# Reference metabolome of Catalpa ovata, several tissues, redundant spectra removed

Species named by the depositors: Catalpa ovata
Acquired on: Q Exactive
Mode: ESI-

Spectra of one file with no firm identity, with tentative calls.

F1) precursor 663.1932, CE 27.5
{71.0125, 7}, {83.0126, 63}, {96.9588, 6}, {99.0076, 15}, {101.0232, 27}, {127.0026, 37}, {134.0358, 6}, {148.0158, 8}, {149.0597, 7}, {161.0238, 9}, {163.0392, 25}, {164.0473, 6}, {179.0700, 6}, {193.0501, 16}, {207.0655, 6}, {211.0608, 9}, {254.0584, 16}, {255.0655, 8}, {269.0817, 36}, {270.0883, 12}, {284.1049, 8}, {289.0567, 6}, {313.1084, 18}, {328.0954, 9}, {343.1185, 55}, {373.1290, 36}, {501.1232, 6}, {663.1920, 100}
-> Formula candidates: C32H31N4O12- (score 0.11, explains 97%).

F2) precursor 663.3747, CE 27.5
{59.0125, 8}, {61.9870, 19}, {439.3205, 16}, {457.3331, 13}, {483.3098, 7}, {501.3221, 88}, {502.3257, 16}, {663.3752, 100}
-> Neutral losses: C6H10O5 to 501.3221.

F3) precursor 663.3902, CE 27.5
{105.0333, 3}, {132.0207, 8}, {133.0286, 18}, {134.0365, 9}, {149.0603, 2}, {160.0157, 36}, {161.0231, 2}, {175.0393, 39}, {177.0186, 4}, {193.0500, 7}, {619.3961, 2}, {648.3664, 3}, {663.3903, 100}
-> Formula candidates: C41H51N4O4- (score 0.14, explains 89%).

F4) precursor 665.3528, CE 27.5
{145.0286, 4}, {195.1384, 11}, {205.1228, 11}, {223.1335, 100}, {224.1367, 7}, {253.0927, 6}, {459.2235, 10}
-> Best ion formula, uncertain: C35H53O12-. (p = 0.51).
Annotated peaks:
  195.1384 C12H19O2-
  205.1228 C13H17O2-
  223.1335 C13H19O3-
  253.0927 C9H17O8-
  459.2235 C22H35O10-

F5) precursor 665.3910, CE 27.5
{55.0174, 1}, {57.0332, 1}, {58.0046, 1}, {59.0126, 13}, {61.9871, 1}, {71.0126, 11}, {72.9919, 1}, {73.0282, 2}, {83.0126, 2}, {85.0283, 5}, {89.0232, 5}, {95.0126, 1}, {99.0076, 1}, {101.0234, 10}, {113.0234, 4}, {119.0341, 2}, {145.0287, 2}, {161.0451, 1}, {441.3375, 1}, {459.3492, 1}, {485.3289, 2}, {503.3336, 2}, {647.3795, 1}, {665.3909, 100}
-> Neutral losses: C6H12O6 to 485.3289. Formula candidates: C37H53N4O7- (score 0.21, explains 90%).

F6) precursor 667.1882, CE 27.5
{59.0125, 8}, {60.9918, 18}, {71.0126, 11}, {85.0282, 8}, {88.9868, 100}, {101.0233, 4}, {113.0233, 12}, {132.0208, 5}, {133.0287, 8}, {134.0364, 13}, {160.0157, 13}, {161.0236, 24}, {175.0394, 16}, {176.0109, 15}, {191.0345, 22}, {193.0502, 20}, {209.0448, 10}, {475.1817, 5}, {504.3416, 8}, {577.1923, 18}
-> Composition C30H35O17-; not identified further. (p = 0.95).
Annotated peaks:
  133.0287 C8H5O2-
  134.0364 C8H6O2-•
  161.0236 C9H5O3-
  175.0394 C10H7O3-
  191.0345 C10H7O4-
  193.0502 C10H9O4-
  209.0448 C10H9O5-
  577.1923 C28H33O13-

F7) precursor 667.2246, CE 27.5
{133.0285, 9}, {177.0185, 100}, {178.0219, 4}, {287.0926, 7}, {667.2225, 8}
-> Formula candidates: C32H35N4O12- (score 0.09, explains 85%).

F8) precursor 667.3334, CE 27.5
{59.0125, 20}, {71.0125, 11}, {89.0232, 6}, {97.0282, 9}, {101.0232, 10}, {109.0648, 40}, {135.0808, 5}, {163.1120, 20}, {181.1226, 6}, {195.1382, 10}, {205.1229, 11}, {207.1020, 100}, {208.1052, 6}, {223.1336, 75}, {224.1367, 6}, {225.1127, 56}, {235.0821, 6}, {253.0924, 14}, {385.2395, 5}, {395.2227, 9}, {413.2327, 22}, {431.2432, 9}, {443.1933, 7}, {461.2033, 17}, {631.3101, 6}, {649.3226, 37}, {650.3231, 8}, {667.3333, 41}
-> C34H51O13-; most likely C34H52O13 as [M-H]-. No structure assigned. (p = 0.85).
Annotated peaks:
  135.0808 C9H11O-
  163.1120 C11H15O-
  181.1226 C11H17O2-
  195.1382 C12H19O2-
  205.1229 C13H17O2-
  207.1020 C12H15O3-
  223.1336 C13H19O3-
  225.1127 C12H17O4-
  235.0821 C9H15O7-
  253.0924 C9H17O8-
  385.2395 C24H33O4-
  395.2227 C25H31O4-
  413.2327 C25H33O5-
  431.2432 C25H35O6-
  443.1933 C21H31O10-
  461.2033 C21H33O11-
  649.3226 C34H49O12-
  667.3333 C34H51O13- precursor

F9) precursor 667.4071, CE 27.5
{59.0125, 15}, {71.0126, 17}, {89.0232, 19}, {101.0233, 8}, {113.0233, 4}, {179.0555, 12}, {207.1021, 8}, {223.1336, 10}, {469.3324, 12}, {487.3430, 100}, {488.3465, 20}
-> Formula candidates: C37H55N4O7- (score 0.10, explains 91%).

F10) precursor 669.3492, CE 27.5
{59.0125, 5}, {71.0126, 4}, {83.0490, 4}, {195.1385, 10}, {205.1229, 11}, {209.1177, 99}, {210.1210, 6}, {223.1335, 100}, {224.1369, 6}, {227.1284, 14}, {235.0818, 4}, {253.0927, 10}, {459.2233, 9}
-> Best ion formula, uncertain: C34H53O13-. (p = 0.56).
Annotated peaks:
  195.1385 C12H19O2-
  205.1229 C13H17O2-
  209.1177 C12H17O3-
  223.1335 C13H19O3-
  227.1284 C12H19O4-
  235.0818 C9H15O7-
  253.0927 C9H17O8-
  459.2233 C22H35O10-

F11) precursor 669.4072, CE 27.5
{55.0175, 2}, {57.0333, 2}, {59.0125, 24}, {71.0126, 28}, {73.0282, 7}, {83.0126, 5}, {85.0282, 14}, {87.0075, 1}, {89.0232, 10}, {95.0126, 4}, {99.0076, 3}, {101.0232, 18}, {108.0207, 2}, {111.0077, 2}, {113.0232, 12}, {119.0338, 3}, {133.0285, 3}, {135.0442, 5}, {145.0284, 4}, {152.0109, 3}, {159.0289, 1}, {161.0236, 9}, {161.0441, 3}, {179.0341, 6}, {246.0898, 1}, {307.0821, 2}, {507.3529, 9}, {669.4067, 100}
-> By mass alone: 108.0207 C4H2N3O-. Formula candidates: C33H57N4O10- (score 0.21, explains 97%).

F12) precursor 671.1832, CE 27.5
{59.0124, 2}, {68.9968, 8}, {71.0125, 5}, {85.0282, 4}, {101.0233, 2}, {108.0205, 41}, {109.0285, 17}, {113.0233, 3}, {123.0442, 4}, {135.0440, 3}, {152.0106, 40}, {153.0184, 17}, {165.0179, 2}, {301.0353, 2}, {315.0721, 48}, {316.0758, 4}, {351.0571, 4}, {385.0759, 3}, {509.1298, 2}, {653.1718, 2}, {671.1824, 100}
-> By mass alone: 108.0205 C4H2N3O-. Formula candidates: C30H31N4O14- (score 0.27, explains 92%).

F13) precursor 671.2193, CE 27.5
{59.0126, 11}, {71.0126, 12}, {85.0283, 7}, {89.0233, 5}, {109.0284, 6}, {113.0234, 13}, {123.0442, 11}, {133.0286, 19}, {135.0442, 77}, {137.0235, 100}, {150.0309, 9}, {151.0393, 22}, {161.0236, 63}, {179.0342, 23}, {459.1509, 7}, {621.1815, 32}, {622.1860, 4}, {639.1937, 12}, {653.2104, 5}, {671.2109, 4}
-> Neutral losses: CH4O to 639.1937. By mass alone: 150.0309 C6H4N3O2-.

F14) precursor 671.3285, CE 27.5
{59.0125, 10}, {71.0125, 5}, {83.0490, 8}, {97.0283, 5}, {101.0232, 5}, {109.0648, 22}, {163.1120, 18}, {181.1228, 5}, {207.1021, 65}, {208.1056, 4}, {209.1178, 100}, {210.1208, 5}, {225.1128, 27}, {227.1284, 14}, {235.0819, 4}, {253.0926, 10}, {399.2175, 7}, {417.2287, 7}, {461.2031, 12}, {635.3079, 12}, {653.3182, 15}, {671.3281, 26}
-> C33H51O14-; most likely C33H52O14 as [M-H]-. No structure assigned. (p = 0.81).
Annotated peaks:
  163.1120 C11H15O-
  181.1228 C11H17O2-
  207.1021 C12H15O3-
  209.1178 C12H17O3-
  225.1128 C12H17O4-
  227.1284 C12H19O4-
  235.0819 C9H15O7-
  253.0926 C9H17O8-
  399.2175 C24H31O5-
  417.2287 C24H33O6-
  461.2031 C21H33O11-
  635.3079 C33H47O12-
  653.3182 C33H49O13-
  671.3281 C33H51O14- precursor

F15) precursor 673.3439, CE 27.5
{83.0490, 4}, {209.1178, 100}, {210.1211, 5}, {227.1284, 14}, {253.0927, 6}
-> Probably MGDG 24:4;O4, C33H54O14, as [M-H]-. (p = 0.75).
Annotated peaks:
  209.1178 C12H17O3-
  227.1284 C12H19O4-
  253.0927 C9H17O8-
